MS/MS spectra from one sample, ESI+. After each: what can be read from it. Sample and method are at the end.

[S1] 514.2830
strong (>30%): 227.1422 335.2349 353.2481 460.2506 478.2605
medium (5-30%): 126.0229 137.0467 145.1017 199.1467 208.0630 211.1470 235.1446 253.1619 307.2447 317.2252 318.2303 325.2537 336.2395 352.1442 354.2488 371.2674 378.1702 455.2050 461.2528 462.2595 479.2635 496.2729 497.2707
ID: Ion formula C26H44NO7S+; adduct and structure open. (p = 1.00). Eluted at 4.6 min.
Peak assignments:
496.2729 = C26H42NO6S+ (H2O lost)
478.2605 = C26H40NO5S+ (2 H2O lost)
460.2506 = C26H38NO4S+ (3 H2O lost)
353.2481 = C24H33O2+ (C2H11NO5S lost)
325.2537 = C23H33O+ (C3H11NO6S lost)
317.2252 = C24H29+ (C2H15NO7S lost)
307.2447 = C20H35S+
253.1619 = C15H25OS+
227.1422 = C16H19O+
211.1470 = C16H19+
208.0630 = C7H14NO4S+
145.1017 = C11H13+

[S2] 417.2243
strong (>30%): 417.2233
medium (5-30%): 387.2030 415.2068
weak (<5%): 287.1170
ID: Tentative composition C22H34NaO6+. Eluted at 5.4 min.

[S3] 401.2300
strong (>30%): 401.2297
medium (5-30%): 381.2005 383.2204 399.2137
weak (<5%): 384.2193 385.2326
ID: Likely formula C22H34O5 ([M+Na]+, ion C22H34NaO5+). Eluted at 5.6 min.

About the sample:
Source given for the study: food metagenome
Acquired on: maXis
Study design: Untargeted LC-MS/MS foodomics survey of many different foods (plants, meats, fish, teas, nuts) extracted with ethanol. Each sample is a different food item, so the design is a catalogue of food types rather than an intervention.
Food type: Trout_raw
Material: small trout
Extract: ethanol
Method: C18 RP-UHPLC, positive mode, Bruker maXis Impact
Setting: food
Project: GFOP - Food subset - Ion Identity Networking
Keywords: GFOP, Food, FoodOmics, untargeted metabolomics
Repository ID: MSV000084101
